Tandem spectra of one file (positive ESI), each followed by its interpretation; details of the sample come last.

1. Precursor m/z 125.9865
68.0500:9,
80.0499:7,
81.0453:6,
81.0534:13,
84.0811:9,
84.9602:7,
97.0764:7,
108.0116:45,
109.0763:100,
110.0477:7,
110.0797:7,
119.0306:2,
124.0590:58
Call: No formula scored well. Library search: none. Retention 14 s.

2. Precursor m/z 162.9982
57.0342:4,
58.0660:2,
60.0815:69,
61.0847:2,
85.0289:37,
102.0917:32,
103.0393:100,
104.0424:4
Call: Likely inorganic or metal-containing ion. A better scan would help confirm this. Retention 14 s.

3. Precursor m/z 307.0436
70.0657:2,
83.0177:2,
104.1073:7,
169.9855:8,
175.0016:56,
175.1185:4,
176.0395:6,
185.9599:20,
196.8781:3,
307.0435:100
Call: [M+K]+ of C10H12N4O5, probably Inosine, O=c1nc[nH]c2c1ncn2C1OC(CO)C(O)C1O. Another ion of the same compound would help confirm this. Retention 15 s.
Peak assignments: 307.0435: C10H12KN4O5+ (precursor); 175.0016: C5H4KN4O+; 169.9855: C4H5KNO4+

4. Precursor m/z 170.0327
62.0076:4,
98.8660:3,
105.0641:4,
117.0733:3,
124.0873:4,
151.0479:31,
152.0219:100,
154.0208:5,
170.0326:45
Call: Tentatively Creatine, CN(CC(=O)O)C(=N)N (C4H9N3O2, [M+K]+). Another ion of the same compound would help confirm this. Retention 15 s.
Peak assignments: 170.0326: C4H9KN3O2+ (precursor); 152.0219: C4H7KN3O+

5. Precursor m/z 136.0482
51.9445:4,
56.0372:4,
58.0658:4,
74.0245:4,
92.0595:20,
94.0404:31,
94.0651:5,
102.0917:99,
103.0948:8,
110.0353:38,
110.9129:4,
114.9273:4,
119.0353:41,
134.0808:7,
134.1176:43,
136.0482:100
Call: Mass differences fit CO2 to 92.0595. No formula scored well. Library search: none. Retention 16 s.

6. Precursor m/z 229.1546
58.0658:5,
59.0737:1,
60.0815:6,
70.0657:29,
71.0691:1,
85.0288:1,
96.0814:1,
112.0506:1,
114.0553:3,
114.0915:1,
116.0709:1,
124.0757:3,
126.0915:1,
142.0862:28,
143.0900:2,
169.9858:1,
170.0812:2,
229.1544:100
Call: [M]+ of C11H21N2O3, probably Tmap, CC(C(=O)N1CCCC1C(=O)[O-])[N+](C)(C)C. Class: Carboxylic acids and derivatives. Retention 16 s.
Structure candidates for C11H20N2O3 [M]+, most likely first: 0.70 Tmap, CC(C(=O)N1CCCC1C(=O)[O-])[N+](C)(C)C; 0.30 something else
Peak assignments: 229.1544: C11H21N2O3+ (precursor); 170.0812: C8H12NO3+; 142.0862: C7H12NO2+; 124.0757: C7H10NO+; 114.0915: C6H12NO+; 114.0553: C5H8NO2+; 70.0657: C4H8N+ pyrrolinium (proline/pyrrolidine immonium); 60.0815: C3H10N+ protonated trimethylamine; 58.0658: C3H8N+

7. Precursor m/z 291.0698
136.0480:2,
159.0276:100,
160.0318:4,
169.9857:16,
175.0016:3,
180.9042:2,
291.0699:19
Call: [M+Na]+ of C10H12N4O5, probably Inosine, O=c1nc[nH]c2c1ncn2C1OC(CO)C(O)C1O. Class: Purine nucleosides. Retention 16 s.
Structure candidates for C10H12N4O5 [M+Na]+, most likely first: 0.74 Inosine, O=c1nc[nH]c2c1ncn2C1OC(CO)C(O)C1O; 0.04 Allopurinol riboside, OCC1OC(n2ncc3c(O)ncnc32)C(O)C1O; 0.22 something else
Peak assignments: 291.0699: C10H12N4NaO5+ (precursor); 159.0276: C5H4N4NaO+

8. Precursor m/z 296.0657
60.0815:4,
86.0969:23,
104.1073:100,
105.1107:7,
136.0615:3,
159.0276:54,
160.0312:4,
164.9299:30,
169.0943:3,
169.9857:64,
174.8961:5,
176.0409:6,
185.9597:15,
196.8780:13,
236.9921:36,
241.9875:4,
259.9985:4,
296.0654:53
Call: [M+K]+ of C8H20NO6P, probably Glycero-3-phosphocholine, C[N+](C)(C)CCOP(=O)([O-])OCC(O)CO. Retention 16 s.

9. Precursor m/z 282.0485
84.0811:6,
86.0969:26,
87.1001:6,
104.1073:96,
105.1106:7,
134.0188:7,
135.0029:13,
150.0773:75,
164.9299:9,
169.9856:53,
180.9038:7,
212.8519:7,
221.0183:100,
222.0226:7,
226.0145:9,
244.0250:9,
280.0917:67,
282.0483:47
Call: No formula scored well. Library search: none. Retention 16 s.

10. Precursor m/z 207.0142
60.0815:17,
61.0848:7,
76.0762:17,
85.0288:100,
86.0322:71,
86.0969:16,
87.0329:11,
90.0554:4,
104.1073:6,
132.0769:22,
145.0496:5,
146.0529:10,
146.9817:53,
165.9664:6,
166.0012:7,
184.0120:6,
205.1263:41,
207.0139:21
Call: No formula scored well. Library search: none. Retention 17 s.

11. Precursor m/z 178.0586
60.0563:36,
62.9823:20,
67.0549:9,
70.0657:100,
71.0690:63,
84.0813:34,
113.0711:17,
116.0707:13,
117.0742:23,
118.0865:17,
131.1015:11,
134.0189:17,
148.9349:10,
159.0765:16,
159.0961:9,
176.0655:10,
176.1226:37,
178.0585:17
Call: Ion formula probably C6H9N3NaO2+. Another ion of the same compound would help confirm this. Much of the strong signal is not assigned to this ion. Retention 18 s.

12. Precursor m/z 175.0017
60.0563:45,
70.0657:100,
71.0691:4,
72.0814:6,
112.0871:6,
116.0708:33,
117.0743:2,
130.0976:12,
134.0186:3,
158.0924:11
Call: No formula scored well. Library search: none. Retention 18 s.

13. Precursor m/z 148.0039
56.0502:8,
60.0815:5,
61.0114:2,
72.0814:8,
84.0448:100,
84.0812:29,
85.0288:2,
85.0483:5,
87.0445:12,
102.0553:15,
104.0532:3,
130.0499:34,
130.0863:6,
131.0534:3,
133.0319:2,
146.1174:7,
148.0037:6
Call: Ion formula C2H7NNaO3S+; adduct and structure open. Another ion of the same compound would help confirm this. Much of the strong signal is not assigned to this ion. Retention 18 s.

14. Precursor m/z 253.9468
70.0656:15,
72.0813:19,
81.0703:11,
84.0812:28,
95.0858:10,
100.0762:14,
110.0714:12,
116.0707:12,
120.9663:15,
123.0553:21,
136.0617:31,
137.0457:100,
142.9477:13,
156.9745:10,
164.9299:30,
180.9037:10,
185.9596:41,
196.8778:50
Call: No formula scored well. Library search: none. Retention 20 s.

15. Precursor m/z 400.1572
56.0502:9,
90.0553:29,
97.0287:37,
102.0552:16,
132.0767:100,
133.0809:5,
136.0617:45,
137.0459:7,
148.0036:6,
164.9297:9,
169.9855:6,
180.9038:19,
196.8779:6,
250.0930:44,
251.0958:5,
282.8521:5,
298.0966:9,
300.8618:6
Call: Low-mass fragments fit 102.0552 C4H8NO2+, 97.0287 C5H5O2+, 90.0553 C3H8NO2+, 56.0502 C3H6N+. No formula scored well. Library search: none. Retention 20 s.

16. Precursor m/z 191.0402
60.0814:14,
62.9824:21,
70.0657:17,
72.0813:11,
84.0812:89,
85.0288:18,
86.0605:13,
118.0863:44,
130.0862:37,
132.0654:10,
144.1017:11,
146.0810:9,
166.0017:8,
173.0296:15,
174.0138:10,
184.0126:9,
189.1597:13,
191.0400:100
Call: Mass differences fit NH3 to 174.0138, H2O to 173.0296. No formula scored well. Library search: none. Retention 20 s.

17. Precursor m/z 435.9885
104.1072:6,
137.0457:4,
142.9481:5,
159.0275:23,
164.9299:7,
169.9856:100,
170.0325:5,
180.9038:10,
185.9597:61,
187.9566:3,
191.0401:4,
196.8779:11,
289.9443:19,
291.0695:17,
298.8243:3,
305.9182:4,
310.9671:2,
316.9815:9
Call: Likely inorganic or metal-containing ion. Retention 20 s.

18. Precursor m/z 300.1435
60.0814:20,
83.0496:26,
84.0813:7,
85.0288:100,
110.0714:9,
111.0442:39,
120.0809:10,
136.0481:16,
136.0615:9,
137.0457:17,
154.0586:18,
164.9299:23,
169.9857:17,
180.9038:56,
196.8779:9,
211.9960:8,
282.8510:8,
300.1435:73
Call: Ion formula probably C14H22NO6+. Class: Fatty Acyls. Retention 21 s.
Peak assignments: 300.1435: C14H22NO6+ (precursor); 137.0457: C4H9O5+; 136.0615: C4H10NO4+; 120.0809: C8H10N+; 111.0442: C6H7O2+; 85.0288: C4H5O2+; 84.0813: C5H10N+; 83.0496: C5H7O+; 60.0814: C3H10N+

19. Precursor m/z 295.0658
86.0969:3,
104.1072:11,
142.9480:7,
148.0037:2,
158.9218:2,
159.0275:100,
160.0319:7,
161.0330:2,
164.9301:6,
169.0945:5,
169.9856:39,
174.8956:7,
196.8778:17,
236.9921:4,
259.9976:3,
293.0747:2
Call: Ion formula probably C10H8N8NaO2+. Another ion of the same compound would help confirm this. Retention 21 s.
Peak assignments: 159.0275: C5H4N4NaO+

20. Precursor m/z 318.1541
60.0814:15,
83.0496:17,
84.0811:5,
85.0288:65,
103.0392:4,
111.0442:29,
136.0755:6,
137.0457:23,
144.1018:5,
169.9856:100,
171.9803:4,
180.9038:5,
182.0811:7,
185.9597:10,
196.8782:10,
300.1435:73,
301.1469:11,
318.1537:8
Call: A weak lead: CAR 7:2;O3, C14H23NO7, [M+H]+. Retention 21 s.
Peak assignments: 318.1537: C14H24NO7+ (precursor); 300.1435: C14H22NO6+; 182.0811: C9H12NO3+; 144.1018: C7H14NO2+; 137.0457: C4H9O5+; 136.0755: C8H10NO+; 111.0442: C6H7O2+; 103.0392: C4H7O3+; 85.0288: C4H5O2+; 84.0811: C5H10N+; 83.0496: C5H7O+; 60.0814: C3H10N+

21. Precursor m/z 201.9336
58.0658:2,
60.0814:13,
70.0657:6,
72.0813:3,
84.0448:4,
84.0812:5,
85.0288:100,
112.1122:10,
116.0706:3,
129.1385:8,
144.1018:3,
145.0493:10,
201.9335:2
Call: No formula scored well. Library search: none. Retention 22 s.

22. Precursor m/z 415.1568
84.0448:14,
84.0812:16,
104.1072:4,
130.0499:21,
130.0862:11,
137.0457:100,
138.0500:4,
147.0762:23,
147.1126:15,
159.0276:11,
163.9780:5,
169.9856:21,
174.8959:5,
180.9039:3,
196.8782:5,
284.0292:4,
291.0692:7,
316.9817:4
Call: Low-mass fragments fit 147.1126 C6H15N2O2+, 147.0762 C5H11N2O3+, 130.0499 C5H8NO3+, 84.0812 C5H10N+, 84.0448 C4H6NO+. Candidate ion formulas, none certain: C15H23N6O8+ (76% of fragment height). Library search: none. Retention 22 s.

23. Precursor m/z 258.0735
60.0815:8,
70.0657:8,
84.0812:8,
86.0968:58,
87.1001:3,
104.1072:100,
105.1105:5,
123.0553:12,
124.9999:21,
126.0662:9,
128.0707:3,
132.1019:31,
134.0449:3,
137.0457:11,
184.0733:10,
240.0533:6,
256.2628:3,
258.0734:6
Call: [M+K]+ of C9H17NO5; a weak lead is pantothenic acid, CC(C)(CO)C(O)C(=O)NCCC(=O)O or something close to it. Another ion of the same compound would help confirm this. Retention 22 s.
Peak assignments: 258.0734: C9H17KNO5+ (precursor); 137.0457: C4H9O5+; 132.1019: C6H14NO2+; 124.9999: C4H6KO2+; 104.1072: C5H14NO+; 86.0968: C5H12N+; 84.0812: C5H10N+; 70.0657: C4H8N+; 60.0815: C3H10N+

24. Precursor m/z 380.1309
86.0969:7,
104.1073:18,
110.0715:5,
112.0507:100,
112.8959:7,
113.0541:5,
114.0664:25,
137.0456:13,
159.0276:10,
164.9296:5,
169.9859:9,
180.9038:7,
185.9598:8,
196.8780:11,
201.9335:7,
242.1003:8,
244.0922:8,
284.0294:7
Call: Low-mass fragments fit 114.0664 C4H8N3O+, 112.0507 C4H6N3O+, 104.1073 C5H14NO+, 86.0969 C5H12N+. Candidate ion formulas, none certain: C14H18N7O6+ (64% of fragment height). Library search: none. Retention 23 s.

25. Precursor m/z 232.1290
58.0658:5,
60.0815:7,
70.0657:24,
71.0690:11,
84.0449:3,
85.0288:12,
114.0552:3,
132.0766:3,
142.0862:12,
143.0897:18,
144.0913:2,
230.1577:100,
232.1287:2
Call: Ion formula probably C9H18N3O4+. This spectrum alone may not be enough to confirm it. Much of the strong signal is not assigned to this ion. Retention 23 s.

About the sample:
Species: Mus musculus
Acquired on: Q Exactive
Preparation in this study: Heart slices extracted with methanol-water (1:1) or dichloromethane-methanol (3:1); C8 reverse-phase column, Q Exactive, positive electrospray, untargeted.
Method: C8 column, positive mode, Q Exactive
Extract: dichloromethane-methanol (3:1)
Material: heart slices
Study: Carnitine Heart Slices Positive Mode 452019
